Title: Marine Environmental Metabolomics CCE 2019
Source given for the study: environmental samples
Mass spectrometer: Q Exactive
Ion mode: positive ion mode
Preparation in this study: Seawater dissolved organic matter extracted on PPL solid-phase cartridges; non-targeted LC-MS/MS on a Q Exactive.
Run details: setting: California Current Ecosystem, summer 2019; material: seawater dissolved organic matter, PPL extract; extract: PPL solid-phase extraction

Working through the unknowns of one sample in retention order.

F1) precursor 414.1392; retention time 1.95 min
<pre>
[414.1356,335]
[397.1126,540]
[396.1324,268]
[379.1410,180]
[379.1002,999]
[378.1222,151]
[361.1293,172]
[361.0907,539]
[351.1094,427] C17H19O8+
[350.1268,157]
[343.0813,161]
[333.0978,542] C17H17O7+
[315.1223,153]
[315.0873,347] C17H15O6+
[305.1028,173] C16H17O6+
[287.1272,151]
[287.0925,353] C16H15O5+
[271.0973,172] C16H15O4+
[243.1022,180] C15H15O3+
[241.0863,186] C15H13O3+
[217.0864,161] C13H13O3+
[111.0446,191] C6H7O2+
</pre>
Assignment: C18H24NO10+; most likely C18H20O10 as [M+NH4]+. No structure assigned.

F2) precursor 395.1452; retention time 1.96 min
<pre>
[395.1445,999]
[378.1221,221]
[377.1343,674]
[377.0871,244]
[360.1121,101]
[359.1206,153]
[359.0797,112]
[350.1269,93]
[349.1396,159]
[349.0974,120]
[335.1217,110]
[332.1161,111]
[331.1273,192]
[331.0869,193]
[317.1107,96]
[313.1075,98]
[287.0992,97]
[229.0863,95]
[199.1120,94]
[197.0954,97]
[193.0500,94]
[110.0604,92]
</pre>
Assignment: Tentative composition C18H23N2O8+. This scan alone may not settle the call.

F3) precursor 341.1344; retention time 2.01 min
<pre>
[341.1354,999] C15H21N2O7+ (precursor)
[324.1053,431]
[323.1239,790]
[323.0840,179]
[306.0984,322] C15H16NO6+
[305.1097,307]
[296.1504,159]
[296.1139,150] C14H18NO6+
[295.1282,208]
[278.1031,246] C14H16NO5+
[277.1123,242]
[260.0922,165] C14H14NO4+
[259.0985,150]
[234.1130,166] C13H16NO3+
[231.1026,153] C14H15O3+
[217.0855,189]
[203.0706,156] C12H11O3+
[191.0708,146] C11H11O3+
[189.0915,163] C12H13O2+
[175.0760,140] C11H11O2+
[154.0867,328] C8H12NO2+
[147.0806,186] C10H11O+
</pre>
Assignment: Composition C15H21N2O7+; not identified further.

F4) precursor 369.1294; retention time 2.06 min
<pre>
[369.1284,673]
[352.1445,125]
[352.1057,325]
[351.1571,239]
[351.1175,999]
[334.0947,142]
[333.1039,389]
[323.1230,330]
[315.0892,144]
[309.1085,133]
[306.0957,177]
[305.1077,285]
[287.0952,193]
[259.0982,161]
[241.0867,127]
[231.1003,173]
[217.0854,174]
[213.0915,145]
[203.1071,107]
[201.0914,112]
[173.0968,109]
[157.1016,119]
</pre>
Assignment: Composition C16H21N2O8+; not identified further. This scan alone may not settle the call.

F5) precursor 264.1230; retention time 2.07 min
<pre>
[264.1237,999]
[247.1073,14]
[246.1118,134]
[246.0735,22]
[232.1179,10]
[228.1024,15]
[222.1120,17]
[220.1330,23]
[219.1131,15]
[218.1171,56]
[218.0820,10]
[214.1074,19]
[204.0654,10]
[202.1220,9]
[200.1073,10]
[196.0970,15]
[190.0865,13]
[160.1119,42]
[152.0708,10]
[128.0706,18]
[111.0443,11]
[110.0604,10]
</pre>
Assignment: Composition C14H18NO4+; not identified further.

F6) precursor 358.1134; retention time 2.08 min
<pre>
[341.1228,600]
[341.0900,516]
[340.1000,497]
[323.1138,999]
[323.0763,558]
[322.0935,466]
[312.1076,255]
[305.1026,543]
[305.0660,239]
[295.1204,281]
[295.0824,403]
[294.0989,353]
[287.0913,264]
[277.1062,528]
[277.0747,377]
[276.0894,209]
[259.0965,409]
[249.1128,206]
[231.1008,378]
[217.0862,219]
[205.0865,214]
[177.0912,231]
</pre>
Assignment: Mass differences fit H2O + NH3 to 323.0763, 2 H2O to 322.0935, CH2O2 + H2O to 294.0989. No confident formula. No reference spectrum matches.

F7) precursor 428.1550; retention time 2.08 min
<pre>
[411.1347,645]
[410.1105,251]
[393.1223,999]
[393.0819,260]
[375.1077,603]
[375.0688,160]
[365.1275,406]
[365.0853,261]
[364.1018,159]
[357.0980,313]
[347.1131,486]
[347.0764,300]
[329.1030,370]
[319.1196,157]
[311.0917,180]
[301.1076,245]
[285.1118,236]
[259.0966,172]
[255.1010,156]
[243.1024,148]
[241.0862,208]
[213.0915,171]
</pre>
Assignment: Composition C19H26NO10+; not identified further. This scan alone may not settle the call.

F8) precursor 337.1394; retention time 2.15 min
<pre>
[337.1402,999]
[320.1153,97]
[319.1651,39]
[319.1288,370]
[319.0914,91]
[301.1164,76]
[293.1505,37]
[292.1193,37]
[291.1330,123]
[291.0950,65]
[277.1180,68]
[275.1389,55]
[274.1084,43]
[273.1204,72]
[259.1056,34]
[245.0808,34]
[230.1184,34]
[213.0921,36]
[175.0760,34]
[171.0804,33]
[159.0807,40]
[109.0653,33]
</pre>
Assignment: Tentative composition C16H21N2O6+.

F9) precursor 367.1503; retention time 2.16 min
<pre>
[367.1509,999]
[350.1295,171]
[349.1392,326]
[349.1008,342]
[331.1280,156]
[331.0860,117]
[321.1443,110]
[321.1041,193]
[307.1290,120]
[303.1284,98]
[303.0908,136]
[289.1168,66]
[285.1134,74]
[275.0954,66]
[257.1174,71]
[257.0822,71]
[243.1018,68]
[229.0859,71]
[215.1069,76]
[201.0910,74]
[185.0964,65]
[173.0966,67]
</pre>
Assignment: Tentative composition C17H23N2O7+. Another ion of the same compound would help confirm this.

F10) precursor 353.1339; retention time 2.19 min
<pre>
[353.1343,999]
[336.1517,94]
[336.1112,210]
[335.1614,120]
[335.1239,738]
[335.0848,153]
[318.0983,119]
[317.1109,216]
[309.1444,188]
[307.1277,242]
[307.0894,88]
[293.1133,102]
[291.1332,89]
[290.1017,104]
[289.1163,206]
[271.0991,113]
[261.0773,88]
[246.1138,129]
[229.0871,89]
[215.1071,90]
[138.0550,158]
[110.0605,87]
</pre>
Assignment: Tentative composition C16H21N2O7+.

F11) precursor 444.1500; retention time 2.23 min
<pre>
[427.1241,393] C19H23O11+
[409.1125,999]
[391.1012,669]
[381.1194,310] C18H21O9+
[373.1305,159]
[373.0916,229]
[363.1084,695] C18H19O8+
[363.0694,160]
[345.1345,198]
[345.0973,624] C18H17O7+
[327.1226,172]
[327.0865,241] C18H15O6+
[317.1027,323] C17H17O6+
[303.0865,210] C16H15O6+
[301.1072,159] C17H17O5+
[299.0915,228] C17H15O5+
[289.1072,162] C16H17O5+
[273.1120,160]
[271.0945,258]
[263.0891,189]
[257.0816,214]
[201.0910,158] C13H13O2+
</pre>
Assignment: C19H26NO11+; most likely C19H22O11 as [M+NH4]+. No structure assigned.

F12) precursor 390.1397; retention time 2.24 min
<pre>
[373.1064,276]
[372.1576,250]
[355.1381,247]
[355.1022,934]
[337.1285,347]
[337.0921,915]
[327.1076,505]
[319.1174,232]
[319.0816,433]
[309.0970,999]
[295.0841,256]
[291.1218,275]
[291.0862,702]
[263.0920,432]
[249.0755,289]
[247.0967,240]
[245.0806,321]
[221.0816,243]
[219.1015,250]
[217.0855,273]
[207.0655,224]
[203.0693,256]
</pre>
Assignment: C16H24NO10+; most likely C16H20O10 as [M+NH4]+. No structure assigned.

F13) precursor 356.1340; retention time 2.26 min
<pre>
[356.1365,999] C16H22NO8+ (precursor)
[339.1115,912]
[338.1249,808] C16H20NO7+
[338.0872,583]
[321.1003,879]
[320.1148,571] C16H18NO6+
[320.0772,308]
[310.1308,264]
[310.0934,327] C14H16NO7+
[303.1247,252]
[303.0884,348]
[293.1049,399]
[292.1201,388]
[292.0834,379] C14H14NO6+
[275.0919,366] C15H15O5+
[274.1084,310] C15H16NO4+
[264.0881,253] C13H14NO5+
[229.0852,277]
[220.0957,279]
[111.0442,321] C6H7O2+
[99.0444,263] C5H7O2+
[85.0291,247] C4H5O2+
</pre>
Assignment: Tentative composition C16H22NO8+.

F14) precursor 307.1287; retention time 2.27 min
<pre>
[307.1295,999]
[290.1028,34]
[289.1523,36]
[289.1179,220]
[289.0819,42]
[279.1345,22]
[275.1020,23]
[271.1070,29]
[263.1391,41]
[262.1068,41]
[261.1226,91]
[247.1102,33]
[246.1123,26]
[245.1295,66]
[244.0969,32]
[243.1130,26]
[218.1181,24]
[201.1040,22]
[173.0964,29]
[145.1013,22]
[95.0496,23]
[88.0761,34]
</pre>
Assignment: Composition C15H19N2O5+; not identified further. May be an in-source fragment.

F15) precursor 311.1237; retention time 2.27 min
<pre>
[311.1243,999] C14H19N2O6+ (precursor)
[294.0974,296] C14H16NO6+
[293.1497,316]
[293.1130,698]
[276.0866,145]
[275.1011,180]
[266.1026,158] C13H16NO5+
[265.1181,292]
[250.1078,130] C13H16NO4+
[249.1236,129] C13H17N2O3+
[248.0915,194]
[247.1065,159]
[232.0974,140] C13H14NO3+
[222.1126,127] C12H16NO3+
[220.0967,121] C12H14NO3+
[204.1012,142]
[177.0912,131] C11H13O2+
[173.0963,108]
[159.0804,122] C11H11O+
[138.0555,138] C7H8NO2+
[126.0553,123] C6H8NO2+
[124.0759,210] C7H10NO+
</pre>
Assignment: C14H19N2O6+; most likely C14H18N2O6 as [M+H]+. No structure assigned.

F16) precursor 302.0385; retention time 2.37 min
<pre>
[302.0388,999] C12H17BrNO3+ (precursor)
[285.0971,68]
[284.1099,55]
[267.1224,34]
[267.0865,93]
[266.1031,39]
[249.1123,32]
[249.0762,39]
[242.9651,681] C9H8BrO3+
[239.0902,53]
[228.1234,29]
[224.9547,420] C9H6BrO2+
[221.0815,54]
[200.9546,678] C7H6BrO2+
[196.9598,232] C8H6BrO+
[193.0861,34] C11H13O3+
[177.0912,26]
[175.0752,29] C11H11O2+
[172.9593,45] C6H6BrO+
[164.0467,46]
[102.0917,75] C5H12NO+
[94.0418,59]
</pre>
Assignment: Tentative composition C12H17BrNO3+.

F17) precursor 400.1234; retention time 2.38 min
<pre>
[383.1394,582]
[383.0900,491]
[382.1158,325]
[365.1247,999]
[365.0872,674] C17H17O9+
[364.1012,218]
[347.1137,694]
[347.0759,343]
[337.1269,366]
[337.0921,404] C16H17O8+
[336.1092,227] C16H18NO7+
[329.1027,283]
[319.1183,612]
[319.0821,504] C16H15O7+
[301.1077,496]
[301.0707,206] C16H13O6+
[283.0979,220]
[273.1124,328] C16H17O4+
[273.0778,231]
[213.0918,208] C14H13O2+
[155.0340,287] C7H7O4+
[111.0444,277] C6H7O2+
</pre>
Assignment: Tentative composition C17H22NO10+.

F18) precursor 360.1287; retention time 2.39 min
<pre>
[343.1031,496] C15H19O9+
[325.1283,409]
[325.0917,999]
[307.1180,477]
[307.0816,582] C15H15O7+
[297.0968,604]
[289.1073,323]
[289.0712,235] C15H13O6+
[279.1234,216]
[279.0869,593] C14H15O6+
[261.1116,331]
[261.0762,438] C14H13O5+
[251.0914,245] C13H15O5+
[233.1173,178] C14H17O3+
[233.0814,307] C13H13O4+
[223.0974,157] C12H15O4+
[219.0648,174]
[217.0861,167] C13H13O3+
[215.0706,153] C13H11O3+
[205.0856,165]
[191.0695,163]
[189.0913,160] C12H13O2+
</pre>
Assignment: C15H22NO9+; most likely C15H18O9 as [M+NH4]+. No structure assigned.

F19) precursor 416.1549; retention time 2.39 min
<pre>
[399.1318,469]
[399.0895,186]
[381.1211,999]
[381.0805,319]
[363.1084,873] C18H19O8+
[363.0698,203]
[353.1245,411] C17H21O8+
[353.0867,279]
[345.0975,404] C18H17O7+
[335.1135,582] C17H19O7+
[335.0754,281]
[317.1392,182]
[317.1024,678] C17H17O6+
[307.1184,212] C16H19O6+
[299.0915,232] C17H15O5+
[289.1077,334] C16H17O5+
[289.0716,176] C15H13O6+
[273.1125,180] C16H17O4+
[271.0971,302] C16H15O4+
[243.1022,196] C15H15O3+
[229.0872,222]
[217.0859,185] C13H13O3+
</pre>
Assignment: C18H26NO10+; most likely C18H22O10 as [M+NH4]+. No structure assigned.

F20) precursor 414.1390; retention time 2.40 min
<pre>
[397.1118,758]
[396.1269,214]
[379.1410,399]
[379.0995,999]
[378.1197,259] C18H20NO8+
[361.1291,423]
[361.0918,687]
[351.1087,512] C17H19O8+
[343.1158,301]
[343.0837,257]
[333.1332,267]
[333.0977,705] C17H17O7+
[315.1223,284]
[315.0865,360] C17H15O6+
[305.1014,282]
[289.1066,190]
[287.0918,317] C16H15O5+
[243.1023,212] C15H15O3+
[227.1066,198] C15H15O2+
[213.0911,207] C14H13O2+
[101.0603,526] C5H9O2+
[99.0447,275] C5H7O2+
</pre>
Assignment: Composition C18H24NO10+; not identified further.

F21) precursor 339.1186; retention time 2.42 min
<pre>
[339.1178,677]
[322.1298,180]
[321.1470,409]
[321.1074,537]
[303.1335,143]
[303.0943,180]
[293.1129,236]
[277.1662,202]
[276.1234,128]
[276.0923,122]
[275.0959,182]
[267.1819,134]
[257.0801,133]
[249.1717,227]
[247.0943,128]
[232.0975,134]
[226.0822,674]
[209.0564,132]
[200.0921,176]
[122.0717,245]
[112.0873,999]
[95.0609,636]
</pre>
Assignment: Composition C15H19N2O7+; not identified further. This scan alone may not settle the call.

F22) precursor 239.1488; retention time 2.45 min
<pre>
[222.1119,35]
[222.0772,39]
[221.1299,99]
[221.0955,83]
[194.0820,29]
[193.1006,39]
[193.0858,34]
[179.0821,28]
[177.1138,37]
[175.0745,33]
[165.0914,28]
[161.0965,28]
[151.0968,36]
[151.0758,28]
[147.0808,39]
[133.0861,430]
[133.0650,26]
[126.0915,62]
[114.0666,32]
[107.0860,26]
[105.0704,27]
[89.0603,999] C4H9O2+
</pre>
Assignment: Likely pentaethylene glycol, OCCOCCOCCOCCOCCO (C10H22O6, [M+H]+). Class: Organooxygen compounds.
Structure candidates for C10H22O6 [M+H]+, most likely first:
pentaethylene glycol, OCCOCCOCCOCCOCCO, p=75%
none of these, p=25%
